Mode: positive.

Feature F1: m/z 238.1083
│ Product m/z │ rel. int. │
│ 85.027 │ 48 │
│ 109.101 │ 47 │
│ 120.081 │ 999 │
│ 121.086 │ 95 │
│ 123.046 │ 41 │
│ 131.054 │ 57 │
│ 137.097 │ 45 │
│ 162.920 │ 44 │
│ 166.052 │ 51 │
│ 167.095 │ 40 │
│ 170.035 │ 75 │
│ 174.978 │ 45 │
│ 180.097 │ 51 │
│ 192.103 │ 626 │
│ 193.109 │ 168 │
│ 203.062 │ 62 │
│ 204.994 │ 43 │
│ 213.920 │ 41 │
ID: Tentatively N-lactoyl-phenylalanine, CC(O)C(=O)NC(Cc1ccccc1)C(=O)O (C12H15NO4, [M+H]+). Class: Carboxylic acids and derivatives. A better scan would help confirm this. It comes off at 4.2 min.
Candidates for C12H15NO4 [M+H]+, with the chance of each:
  N-lactoyl-phenylalanine, CC(O)C(=O)NC(Cc1ccccc1)C(=O)O, p=57%
  3-hydroxypropionyl phenylalanine, O=C(CCO)NC(Cc1ccccc1)C(=O)O, p=6%
  not listed, p=37%
Fragment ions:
  109.101 C8H13+
  120.081 C8H10N+
  123.046 C7H7O2+
  137.097 C9H13O+
  192.103 C11H14NO2+ (CH2O2 lost)

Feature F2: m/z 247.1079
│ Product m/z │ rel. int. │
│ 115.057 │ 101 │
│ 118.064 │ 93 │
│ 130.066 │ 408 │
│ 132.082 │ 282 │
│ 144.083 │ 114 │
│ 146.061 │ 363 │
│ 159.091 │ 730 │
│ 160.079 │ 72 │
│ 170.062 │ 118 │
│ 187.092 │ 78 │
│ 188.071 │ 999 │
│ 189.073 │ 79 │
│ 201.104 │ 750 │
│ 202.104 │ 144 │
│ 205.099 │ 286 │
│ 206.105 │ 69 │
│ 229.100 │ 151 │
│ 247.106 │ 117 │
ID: Tentatively Indolelactic acid, O=C(O)C(O)Cc1c[nH]c2ccccc12 (C11H11NO3, [M+CH3CN+H]+). This ion alone may not settle the call. It comes off at 4.2 min.
Fragment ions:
  130.066 C9H8N+
  132.082 C9H10N+
  146.061 C9H8NO+
  188.071 C11H10NO2+ (C2H5NO lost)
  201.104 C12H13N2O+ (CH2O2 lost)
  205.099 C11H13N2O2+ (C2H2O lost)

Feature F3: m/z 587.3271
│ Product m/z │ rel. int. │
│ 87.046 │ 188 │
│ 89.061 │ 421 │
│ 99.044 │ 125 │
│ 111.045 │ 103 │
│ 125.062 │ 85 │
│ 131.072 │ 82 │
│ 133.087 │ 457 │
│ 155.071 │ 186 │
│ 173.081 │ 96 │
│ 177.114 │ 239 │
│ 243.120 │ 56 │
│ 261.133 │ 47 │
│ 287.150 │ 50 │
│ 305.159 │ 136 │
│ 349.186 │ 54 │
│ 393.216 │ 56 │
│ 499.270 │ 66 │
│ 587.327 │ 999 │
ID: Small ions: 133.087 C6H13O3+, 111.045 C6H7O2+. No formula scored well. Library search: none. It comes off at 4.2 min.

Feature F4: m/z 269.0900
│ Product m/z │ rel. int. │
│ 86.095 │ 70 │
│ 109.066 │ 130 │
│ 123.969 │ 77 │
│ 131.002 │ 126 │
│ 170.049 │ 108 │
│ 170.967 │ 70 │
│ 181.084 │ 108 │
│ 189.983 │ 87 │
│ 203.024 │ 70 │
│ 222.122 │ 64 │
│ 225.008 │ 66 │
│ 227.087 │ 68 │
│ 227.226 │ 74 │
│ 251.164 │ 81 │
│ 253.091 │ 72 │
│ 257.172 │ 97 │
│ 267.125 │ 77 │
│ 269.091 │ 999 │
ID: Ion formula C13H14N2NaO3+; adduct and structure open. This ion alone may not settle the call. It comes off at 4.3 min.

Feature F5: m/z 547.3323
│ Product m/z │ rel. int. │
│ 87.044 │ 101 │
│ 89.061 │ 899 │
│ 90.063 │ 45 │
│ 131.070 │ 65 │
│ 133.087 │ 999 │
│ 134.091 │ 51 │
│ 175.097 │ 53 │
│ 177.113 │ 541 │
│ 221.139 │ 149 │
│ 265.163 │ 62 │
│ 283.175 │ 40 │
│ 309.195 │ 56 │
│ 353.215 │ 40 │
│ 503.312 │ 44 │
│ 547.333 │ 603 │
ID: Likely dodecaethylene glycol, OCCOCCOCCOCCOCCOCCOCCOCCOCCOCCOCCOCCO (C24H50O13, [M+H]+). Class: Organooxygen compounds. It comes off at 4.3 min.
Candidates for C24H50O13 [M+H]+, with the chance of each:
  dodecaethylene glycol, OCCOCCOCCOCCOCCOCCOCCOCCOCCOCCOCCOCCO, p=71%
  not listed, p=29%
Fragment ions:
  87.044 C4H7O2+
  89.061 C4H9O2+
  133.087 C6H13O3+
  175.097 C8H15O4+
  177.113 C8H17O4+
  221.139 C10H21O5+
  547.333 precursor

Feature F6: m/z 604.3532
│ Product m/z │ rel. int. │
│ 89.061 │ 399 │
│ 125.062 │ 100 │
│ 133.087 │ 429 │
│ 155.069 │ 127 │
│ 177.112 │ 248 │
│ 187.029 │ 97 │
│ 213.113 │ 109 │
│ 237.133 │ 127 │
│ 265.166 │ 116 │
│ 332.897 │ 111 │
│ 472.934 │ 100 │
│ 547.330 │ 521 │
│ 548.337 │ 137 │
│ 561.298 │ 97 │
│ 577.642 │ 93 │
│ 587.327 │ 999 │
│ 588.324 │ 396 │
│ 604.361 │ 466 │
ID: Ion formula C26H54NO14+; adduct and structure open. A better scan would help confirm this. It comes off at 4.3 min.

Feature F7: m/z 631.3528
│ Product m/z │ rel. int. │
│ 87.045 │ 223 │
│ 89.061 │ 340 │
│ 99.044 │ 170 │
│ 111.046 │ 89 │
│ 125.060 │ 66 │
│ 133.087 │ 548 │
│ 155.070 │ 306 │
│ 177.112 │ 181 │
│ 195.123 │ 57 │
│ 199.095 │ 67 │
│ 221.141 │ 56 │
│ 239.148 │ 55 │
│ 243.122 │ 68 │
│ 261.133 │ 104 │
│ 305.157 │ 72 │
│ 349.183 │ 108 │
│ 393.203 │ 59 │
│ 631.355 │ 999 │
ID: Likely formula C28H54O15 ([M+H]+, ion C28H55O15+). A better scan would help confirm this. It comes off at 4.3 min.
Fragment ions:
  87.045 C4H7O2+
  89.061 C4H9O2+
  99.044 C5H7O2+
  111.046 C6H7O2+
  125.060 C7H9O2+
  133.087 C6H13O3+
  155.070 C8H11O3+
  195.123 C8H19O5+
  631.355 precursor

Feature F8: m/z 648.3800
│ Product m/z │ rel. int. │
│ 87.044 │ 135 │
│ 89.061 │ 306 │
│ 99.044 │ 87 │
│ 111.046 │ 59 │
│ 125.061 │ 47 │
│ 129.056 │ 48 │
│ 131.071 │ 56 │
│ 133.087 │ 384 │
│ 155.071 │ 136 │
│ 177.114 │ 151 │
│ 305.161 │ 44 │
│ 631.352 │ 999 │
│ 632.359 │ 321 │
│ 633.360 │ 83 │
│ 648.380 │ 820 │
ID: Small ions: 89.061 C4H9O2+, 87.044 C4H7O2+. No formula scored well. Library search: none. It comes off at 4.4 min.

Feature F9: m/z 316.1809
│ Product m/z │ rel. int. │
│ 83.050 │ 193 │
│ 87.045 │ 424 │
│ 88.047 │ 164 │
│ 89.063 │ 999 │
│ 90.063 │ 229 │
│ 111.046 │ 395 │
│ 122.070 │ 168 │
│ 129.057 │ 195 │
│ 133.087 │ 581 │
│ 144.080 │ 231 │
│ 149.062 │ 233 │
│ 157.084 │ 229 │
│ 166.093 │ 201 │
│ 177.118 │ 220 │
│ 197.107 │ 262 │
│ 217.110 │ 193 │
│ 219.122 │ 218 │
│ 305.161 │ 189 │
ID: Small ions: 87.045 C4H7O2+, 83.050 C5H7O+. No formula scored well. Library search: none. It comes off at 4.4 min.

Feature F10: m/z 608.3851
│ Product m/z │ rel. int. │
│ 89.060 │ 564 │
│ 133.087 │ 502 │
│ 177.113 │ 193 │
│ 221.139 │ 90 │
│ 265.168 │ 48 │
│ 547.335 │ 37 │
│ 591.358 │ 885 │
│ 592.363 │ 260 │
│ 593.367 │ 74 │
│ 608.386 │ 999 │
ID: Ion formula C26H58NO14+; adduct and structure open. Class: Organooxygen compounds. It comes off at 4.4 min.
Fragment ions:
  89.060 C4H9O2+
  133.087 C6H13O3+
  177.113 C8H17O4+
  221.139 C10H21O5+
  547.335 C24H51O13+ (C2H7NO lost)
  608.386 precursor

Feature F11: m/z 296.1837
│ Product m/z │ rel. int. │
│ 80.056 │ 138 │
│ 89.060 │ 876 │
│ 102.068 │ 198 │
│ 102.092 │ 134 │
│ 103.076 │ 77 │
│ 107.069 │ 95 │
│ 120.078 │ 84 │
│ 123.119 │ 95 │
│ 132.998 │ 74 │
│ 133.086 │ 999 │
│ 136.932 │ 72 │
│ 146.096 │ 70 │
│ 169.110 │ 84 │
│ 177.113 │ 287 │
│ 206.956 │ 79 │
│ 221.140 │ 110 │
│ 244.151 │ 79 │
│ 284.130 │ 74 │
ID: Small ions: 103.076 C5H11O2+, 89.060 C4H9O2+. No formula scored well. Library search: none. It comes off at 4.4 min.

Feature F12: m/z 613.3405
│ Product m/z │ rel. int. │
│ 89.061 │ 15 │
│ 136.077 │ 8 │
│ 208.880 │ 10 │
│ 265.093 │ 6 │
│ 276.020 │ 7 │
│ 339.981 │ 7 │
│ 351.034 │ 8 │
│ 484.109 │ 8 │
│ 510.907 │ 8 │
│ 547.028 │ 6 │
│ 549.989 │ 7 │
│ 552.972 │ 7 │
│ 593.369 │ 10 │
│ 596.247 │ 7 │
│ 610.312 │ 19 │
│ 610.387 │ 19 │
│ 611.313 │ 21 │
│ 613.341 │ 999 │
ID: Ion formula C26H54NaO14+; adduct and structure open. This ion alone may not settle the call. It comes off at 4.4 min.

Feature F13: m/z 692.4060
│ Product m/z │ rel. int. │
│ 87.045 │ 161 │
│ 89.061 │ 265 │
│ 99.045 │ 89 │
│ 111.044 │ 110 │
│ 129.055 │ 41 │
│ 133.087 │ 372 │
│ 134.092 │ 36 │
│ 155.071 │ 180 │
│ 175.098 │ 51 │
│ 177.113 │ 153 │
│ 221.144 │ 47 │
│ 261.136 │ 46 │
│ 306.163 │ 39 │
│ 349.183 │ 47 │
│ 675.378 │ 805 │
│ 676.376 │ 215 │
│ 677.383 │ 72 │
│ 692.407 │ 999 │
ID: Ion formula C30H62NO16+; adduct and structure open. It comes off at 4.4 min.
Fragment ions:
  87.045 C4H7O2+
  89.061 C4H9O2+
  99.045 C5H7O2+
  111.044 C6H7O2+
  129.055 C6H9O3+
  133.087 C6H13O3+
  155.071 C8H11O3+
  175.098 C8H15O4+
  177.113 C8H17O4+
  261.136 C12H21O6+
  349.183 C23H25O3+
  676.376 C29H58NO16+ (CH4 lost)
  692.407 precursor

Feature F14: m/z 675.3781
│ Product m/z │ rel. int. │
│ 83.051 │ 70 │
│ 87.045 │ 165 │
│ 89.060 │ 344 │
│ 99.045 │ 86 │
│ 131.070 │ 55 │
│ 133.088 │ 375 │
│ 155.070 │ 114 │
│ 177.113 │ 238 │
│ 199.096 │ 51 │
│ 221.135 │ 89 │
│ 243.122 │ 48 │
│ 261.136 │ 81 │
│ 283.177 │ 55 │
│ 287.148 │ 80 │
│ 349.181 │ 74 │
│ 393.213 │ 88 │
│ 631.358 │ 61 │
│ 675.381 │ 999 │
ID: Tentative composition C30H59O16+. A better scan would help confirm this. It comes off at 4.4 min.
Candidates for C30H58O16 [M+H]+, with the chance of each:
  COC(=O)CCOCCOCCOCCOCCOCCOCCOCCOCCOCCOCCOCCOCCC(=O)OC, p=10%
  O=C(O)CCCCC(=O)OCCOCCOCCOCCOCCOCCOCCOCCOCCOCCOCCOCCO, p=3%
  not listed, p=87%
Fragment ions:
  83.051 C5H7O+
  87.045 C4H7O2+
  89.060 C4H9O2+
  99.045 C5H7O2+
  177.113 C8H17O4+
  221.135 C17H17+
  261.136 C12H21O6+
  283.177 C12H27O7+
  349.181 C23H25O3+
  393.213 C18H33O9+
  631.358 C28H55O15+ (C2H4O lost)
  675.381 precursor

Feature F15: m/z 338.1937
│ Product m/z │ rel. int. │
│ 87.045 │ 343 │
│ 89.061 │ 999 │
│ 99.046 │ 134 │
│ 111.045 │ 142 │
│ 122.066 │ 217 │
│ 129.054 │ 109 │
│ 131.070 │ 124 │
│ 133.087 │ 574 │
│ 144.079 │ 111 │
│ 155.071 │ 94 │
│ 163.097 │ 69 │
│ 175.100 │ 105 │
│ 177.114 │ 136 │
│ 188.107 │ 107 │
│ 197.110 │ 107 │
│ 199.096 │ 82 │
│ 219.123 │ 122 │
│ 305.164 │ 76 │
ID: Small ions: 133.087 C6H13O3+, 111.045 C6H7O2+, 89.061 C4H9O2+, 87.045 C4H7O2+. No formula scored well. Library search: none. It comes off at 4.5 min.

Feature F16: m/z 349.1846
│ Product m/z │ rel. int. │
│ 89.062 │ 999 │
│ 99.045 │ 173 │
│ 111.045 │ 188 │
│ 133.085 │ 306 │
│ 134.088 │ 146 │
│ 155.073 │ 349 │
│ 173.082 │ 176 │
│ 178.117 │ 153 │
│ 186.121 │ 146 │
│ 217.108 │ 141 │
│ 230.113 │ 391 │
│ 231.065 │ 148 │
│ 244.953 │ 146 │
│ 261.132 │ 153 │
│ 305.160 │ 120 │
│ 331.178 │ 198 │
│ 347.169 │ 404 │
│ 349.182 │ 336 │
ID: Small ions: 111.045 C6H7O2+, 99.045 C5H7O2+. No formula scored well. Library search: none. It comes off at 4.5 min.

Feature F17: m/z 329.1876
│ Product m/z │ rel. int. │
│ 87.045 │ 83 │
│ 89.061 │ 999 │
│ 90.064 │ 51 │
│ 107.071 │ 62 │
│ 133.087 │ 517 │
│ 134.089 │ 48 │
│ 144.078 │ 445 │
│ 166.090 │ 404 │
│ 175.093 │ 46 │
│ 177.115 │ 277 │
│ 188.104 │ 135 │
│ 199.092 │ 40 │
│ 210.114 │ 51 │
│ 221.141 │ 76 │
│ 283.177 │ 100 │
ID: Small ions: 133.087 C6H13O3+, 107.071 C4H11O3+, 89.061 C4H9O2+, 87.045 C4H7O2+. No formula scored well. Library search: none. It comes off at 4.5 min.

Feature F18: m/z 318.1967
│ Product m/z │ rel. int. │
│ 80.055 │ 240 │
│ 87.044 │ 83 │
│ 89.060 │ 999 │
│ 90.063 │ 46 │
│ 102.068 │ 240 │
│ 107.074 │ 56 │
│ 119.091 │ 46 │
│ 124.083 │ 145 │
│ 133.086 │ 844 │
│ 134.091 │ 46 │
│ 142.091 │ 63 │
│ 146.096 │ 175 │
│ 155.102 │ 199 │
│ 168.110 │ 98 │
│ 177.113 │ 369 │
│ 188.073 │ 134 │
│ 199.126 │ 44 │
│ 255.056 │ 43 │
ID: Small ions: 89.060 C4H9O2+, 87.044 C4H7O2+. No formula scored well. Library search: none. It comes off at 4.5 min.

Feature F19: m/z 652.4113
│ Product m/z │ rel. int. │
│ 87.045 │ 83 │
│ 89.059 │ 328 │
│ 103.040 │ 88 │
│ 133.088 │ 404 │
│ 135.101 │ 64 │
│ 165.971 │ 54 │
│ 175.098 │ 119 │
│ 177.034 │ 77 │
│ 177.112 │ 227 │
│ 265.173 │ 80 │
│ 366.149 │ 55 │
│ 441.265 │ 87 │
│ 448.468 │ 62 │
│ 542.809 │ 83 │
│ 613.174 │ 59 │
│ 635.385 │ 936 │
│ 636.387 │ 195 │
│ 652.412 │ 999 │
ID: Tentative composition C28H62NO15+. It comes off at 4.5 min.

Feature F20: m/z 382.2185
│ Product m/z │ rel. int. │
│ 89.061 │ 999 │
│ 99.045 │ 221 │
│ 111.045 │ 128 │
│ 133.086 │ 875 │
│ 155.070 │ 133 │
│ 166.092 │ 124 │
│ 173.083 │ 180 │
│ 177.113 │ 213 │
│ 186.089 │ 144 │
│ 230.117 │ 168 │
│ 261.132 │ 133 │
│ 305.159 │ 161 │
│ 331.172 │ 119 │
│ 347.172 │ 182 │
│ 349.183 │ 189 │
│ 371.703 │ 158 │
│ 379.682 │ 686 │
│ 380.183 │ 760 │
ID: Small ions: 99.045 C5H7O2+, 89.061 C4H9O2+. No formula scored well. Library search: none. It comes off at 4.5 min.

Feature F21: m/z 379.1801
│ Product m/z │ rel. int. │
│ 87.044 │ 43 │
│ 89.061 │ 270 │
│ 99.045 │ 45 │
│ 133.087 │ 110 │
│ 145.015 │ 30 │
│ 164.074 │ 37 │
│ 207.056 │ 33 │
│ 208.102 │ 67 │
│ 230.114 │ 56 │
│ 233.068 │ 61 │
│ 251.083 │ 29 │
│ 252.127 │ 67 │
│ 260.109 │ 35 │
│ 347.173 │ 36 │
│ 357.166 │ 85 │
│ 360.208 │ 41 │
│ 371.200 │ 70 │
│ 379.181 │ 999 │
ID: Small ions: 145.015 C5H5O5+, 133.087 C6H13O3+, 99.045 C5H7O2+, 87.044 C4H7O2+. No formula scored well. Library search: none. It comes off at 4.5 min.

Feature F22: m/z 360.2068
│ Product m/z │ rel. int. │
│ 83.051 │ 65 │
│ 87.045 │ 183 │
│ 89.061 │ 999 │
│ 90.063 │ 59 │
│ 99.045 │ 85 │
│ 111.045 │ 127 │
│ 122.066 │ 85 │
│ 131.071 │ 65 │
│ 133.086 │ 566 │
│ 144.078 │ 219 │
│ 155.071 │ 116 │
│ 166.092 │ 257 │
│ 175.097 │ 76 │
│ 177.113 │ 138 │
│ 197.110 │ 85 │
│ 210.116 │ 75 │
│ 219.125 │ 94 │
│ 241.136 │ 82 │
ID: Small ions: 155.071 C8H11O3+, 131.071 C6H11O3+, 111.045 C6H7O2+, 99.045 C5H7O2+, 89.061 C4H9O2+, 87.045 C4H7O2+. No formula scored well. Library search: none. It comes off at 4.6 min.

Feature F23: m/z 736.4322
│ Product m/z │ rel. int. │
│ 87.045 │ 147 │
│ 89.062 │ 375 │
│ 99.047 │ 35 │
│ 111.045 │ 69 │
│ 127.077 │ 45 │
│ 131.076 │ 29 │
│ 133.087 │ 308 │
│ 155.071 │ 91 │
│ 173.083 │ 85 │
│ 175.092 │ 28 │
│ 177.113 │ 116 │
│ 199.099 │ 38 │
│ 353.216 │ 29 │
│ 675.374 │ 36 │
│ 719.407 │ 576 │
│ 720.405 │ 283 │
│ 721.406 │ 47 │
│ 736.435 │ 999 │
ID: Tentative composition C32H66NO17+. It comes off at 4.6 min.
Fragment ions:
  87.045 C4H7O2+
  111.045 C6H7O2+
  127.077 C7H11O2+
  133.087 C6H13O3+
  155.071 C8H11O3+
  177.113 C8H17O4+
  719.407 C32H63O17+ (NH3 lost)
  720.405 C31H62NO17+ (CH4 lost)
  736.435 precursor

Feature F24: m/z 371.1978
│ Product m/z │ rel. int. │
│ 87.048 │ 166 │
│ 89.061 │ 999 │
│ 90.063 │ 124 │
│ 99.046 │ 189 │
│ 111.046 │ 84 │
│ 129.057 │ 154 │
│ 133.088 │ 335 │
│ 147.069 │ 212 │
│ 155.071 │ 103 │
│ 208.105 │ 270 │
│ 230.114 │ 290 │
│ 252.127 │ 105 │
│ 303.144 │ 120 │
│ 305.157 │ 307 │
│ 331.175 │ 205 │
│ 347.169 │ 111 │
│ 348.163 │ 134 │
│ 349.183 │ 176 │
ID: Small ions: 155.071 C8H11O3+, 89.061 C4H9O2+. No formula scored well. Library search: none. It comes off at 4.6 min.

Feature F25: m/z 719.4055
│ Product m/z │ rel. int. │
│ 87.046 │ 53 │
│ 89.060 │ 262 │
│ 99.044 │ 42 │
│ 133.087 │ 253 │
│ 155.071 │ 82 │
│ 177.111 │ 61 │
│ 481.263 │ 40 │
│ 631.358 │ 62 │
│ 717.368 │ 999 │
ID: Small ions: 133.087 C6H13O3+, 89.060 C4H9O2+. No formula scored well. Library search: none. It comes off at 4.6 min.

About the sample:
Sample origin: Mus musculus
MS platform: maXis 4G
Preparation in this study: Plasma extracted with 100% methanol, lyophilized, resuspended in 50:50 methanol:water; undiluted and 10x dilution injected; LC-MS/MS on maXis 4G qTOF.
Sample: extract: methanol; material: peripheral blood plasma; dose: undiluted; setting: germ-free
Study: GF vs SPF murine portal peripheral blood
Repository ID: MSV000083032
